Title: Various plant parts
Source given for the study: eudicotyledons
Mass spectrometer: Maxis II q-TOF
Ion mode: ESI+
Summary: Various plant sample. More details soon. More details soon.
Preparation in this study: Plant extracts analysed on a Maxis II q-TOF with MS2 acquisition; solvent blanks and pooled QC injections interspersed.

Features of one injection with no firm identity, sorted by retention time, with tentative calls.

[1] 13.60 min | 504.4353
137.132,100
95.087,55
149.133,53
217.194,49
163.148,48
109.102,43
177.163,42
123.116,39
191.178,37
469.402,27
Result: By mass alone: 109.102 C8H13+, 95.087 C7H11+. Formula candidates: C32H58NO3+, score 0.29.

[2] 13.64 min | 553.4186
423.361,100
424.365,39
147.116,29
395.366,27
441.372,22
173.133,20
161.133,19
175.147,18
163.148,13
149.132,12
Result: Formula candidates: C31H57N2O6+, score 0.10.

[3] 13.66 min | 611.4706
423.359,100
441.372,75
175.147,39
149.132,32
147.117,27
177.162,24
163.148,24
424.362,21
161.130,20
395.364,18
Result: Not annotated.

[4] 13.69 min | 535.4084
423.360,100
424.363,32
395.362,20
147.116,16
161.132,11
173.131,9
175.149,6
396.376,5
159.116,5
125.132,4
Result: Formula candidates: C31H55N2O5+, score 0.18.

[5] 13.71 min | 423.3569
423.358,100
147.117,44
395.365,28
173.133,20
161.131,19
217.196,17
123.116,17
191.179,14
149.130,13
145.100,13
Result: Tentative composition C30H47O+. This ion alone may not settle the call.
Peak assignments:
  m/z 145.100 C11H13+
  m/z 147.117 C11H15+
  m/z 173.133 C13H17+
  m/z 217.196 C16H25+
  m/z 395.365 C29H47+ loss of CO
  m/z 423.358 precursor

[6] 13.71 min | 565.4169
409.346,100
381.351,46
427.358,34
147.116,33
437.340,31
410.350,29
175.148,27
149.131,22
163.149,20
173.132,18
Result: No confident match or formula.

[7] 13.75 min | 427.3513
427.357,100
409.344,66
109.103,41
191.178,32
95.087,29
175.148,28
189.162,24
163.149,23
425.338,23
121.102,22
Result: Ion C29H47O2+, likely [M+H]+ of C29H46O2; structure open. This scan alone may not settle the call.
Peak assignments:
  m/z 95.087 C7H11+
  m/z 109.103 C8H13+
  m/z 189.162 C14H21+
  m/z 409.344 C29H45O+ loss of H2O
  m/z 427.357 precursor

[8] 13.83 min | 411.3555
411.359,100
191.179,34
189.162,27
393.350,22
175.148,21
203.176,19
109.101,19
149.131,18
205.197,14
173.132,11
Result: Formula candidates: C24H47N2O3+, score 0.35.

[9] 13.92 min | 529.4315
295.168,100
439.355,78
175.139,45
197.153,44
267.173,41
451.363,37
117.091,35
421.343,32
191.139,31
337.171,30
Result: No annotation.

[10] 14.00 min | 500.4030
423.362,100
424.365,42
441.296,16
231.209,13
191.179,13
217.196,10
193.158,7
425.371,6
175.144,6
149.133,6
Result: Formula candidates: C27H54N3O5+, score 0.31.

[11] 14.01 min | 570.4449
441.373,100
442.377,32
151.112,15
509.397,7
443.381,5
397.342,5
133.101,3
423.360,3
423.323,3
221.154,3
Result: Formula candidates: C31H60N3O6+, score 0.12; C36H60NO4+, score 0.09.

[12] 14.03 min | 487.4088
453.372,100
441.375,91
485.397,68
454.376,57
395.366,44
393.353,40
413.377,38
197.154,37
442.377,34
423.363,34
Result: Formula candidates: C32H55O3+, score 0.24.

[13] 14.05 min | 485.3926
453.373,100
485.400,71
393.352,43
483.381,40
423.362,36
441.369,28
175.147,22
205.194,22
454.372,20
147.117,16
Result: No annotation.

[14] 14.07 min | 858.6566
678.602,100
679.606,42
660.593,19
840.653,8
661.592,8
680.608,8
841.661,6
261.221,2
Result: Probably HexCer 42:2;O5, C48H91NO11, as [M+H]+. This scan alone may not settle the call.
Peak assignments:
  m/z 660.593 C42H78NO4+
  m/z 678.602 C42H80NO5+
  m/z 840.653 C48H90NO10+ loss of H2O

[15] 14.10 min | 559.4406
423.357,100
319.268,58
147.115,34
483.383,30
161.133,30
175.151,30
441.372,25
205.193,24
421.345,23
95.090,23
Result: Unassigned.

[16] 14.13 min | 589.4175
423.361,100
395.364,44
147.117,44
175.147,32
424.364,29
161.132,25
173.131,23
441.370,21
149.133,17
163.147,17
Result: No annotation.

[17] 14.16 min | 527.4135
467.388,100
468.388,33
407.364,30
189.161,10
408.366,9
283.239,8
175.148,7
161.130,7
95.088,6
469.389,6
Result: Tentative composition C34H55O4+.
Peak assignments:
  m/z 189.161 C14H21+
  m/z 283.239 C21H31+
  m/z 407.364 C30H47+
  m/z 467.388 C32H51O2+ loss of C2H4O2

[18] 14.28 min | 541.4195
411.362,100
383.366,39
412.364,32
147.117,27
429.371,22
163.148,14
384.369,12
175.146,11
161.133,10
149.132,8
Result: Formula candidates: C30H57N2O6+, score 0.13.

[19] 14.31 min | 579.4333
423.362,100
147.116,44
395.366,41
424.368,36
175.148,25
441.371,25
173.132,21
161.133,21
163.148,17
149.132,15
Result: No confident match or formula.

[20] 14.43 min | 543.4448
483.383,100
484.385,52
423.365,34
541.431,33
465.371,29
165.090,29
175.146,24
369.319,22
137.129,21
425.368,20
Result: Unknown.

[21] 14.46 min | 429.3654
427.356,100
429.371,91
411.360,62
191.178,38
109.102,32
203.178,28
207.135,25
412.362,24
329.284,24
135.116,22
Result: By mass alone: 109.102 C8H13+. Formula candidates: C24H49N2O4+, score 0.31.

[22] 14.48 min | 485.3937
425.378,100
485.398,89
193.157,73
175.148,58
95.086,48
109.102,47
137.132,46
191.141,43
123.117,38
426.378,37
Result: Ion C32H53O3+, likely [M+H]+ of C32H52O3; structure open. This scan alone may not settle the call.
Peak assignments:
  m/z 95.086 C7H11+
  m/z 109.102 C8H13+
  m/z 137.132 C10H17+
  m/z 191.141 C13H19O+
  m/z 193.157 C13H21O+
  m/z 425.378 C30H49O+ loss of C2H4O2
  m/z 485.398 precursor

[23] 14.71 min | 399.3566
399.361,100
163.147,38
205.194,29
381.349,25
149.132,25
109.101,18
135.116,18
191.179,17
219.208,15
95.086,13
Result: Tentative composition C28H47O+.
Peak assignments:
  m/z 95.086 C7H11+
  m/z 109.101 C8H13+
  m/z 205.194 C15H25+
  m/z 219.208 C16H27+
  m/z 381.349 C28H45+ loss of H2O
  m/z 399.361 precursor

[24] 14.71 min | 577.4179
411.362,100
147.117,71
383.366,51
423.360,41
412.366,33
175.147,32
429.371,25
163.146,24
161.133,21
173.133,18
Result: No annotation.

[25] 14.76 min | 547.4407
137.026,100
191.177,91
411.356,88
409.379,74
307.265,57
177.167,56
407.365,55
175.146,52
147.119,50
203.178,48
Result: Not annotated.

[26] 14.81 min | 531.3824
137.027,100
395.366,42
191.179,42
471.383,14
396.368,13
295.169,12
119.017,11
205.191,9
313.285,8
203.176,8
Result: No confident match or formula.

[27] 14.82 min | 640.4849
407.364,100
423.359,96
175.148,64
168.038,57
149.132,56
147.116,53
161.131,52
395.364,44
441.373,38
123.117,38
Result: Unknown.

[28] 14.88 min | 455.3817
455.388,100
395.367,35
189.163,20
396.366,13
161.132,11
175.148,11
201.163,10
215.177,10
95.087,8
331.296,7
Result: Formula candidates: C26H51N2O4+, score 0.32.

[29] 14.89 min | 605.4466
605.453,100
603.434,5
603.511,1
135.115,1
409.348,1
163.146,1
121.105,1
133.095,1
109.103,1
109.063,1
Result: By mass alone: 133.095 C5H13N2O2+.

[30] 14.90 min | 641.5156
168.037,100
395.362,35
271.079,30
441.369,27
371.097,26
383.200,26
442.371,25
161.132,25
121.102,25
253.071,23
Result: Tentative composition C37H70NO7+. The selected precursor is its M+1 isotope peak.

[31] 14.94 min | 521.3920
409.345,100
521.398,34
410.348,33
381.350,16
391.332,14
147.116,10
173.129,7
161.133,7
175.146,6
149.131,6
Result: Formula candidates: C30H53N2O5+, score 0.08.

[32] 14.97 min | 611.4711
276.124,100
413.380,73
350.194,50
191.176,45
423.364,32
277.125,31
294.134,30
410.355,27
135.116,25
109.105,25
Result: Tentative composition C39H63O5+. This scan alone may not settle the call.
Peak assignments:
  m/z 413.380 C29H49O+
  m/z 423.364 C30H47O+

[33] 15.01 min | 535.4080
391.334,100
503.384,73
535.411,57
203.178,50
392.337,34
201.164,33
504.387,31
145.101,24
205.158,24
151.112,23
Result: Neutral losses: CH4O to 503.384. Formula candidates: C31H55N2O5+, score 0.17.

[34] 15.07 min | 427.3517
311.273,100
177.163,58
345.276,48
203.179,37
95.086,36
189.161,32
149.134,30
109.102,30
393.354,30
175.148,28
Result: Tentative composition C29H47O2+. This scan alone may not settle the call.
Peak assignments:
  m/z 95.086 C7H11+
  m/z 109.102 C8H13+
  m/z 177.163 C13H21+
  m/z 189.161 C14H21+
  m/z 203.179 C15H23+
  m/z 311.273 C23H35+
  m/z 345.276 C23H37O2+ loss of C6H10
Possible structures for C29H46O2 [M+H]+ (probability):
  CC(C)=CCCC(C)C1CCC2C3=C(CCC21C)C1(C)CCC(O)C(C)(C=O)C1CC3: 0.04
  7-Oxostigmasterol, CCC(C=CC(C)C1CCC2C3C(=O)C=C4CC(O)CCC4(C)C3CCC12C)C(C)C: 0.04
  CC(C)=CCCC(C)C1CCC2C3CC=C4C(C)(C)C(=O)C(O)CC4(C)C3CCC12C: 0.03
  not listed: 0.89
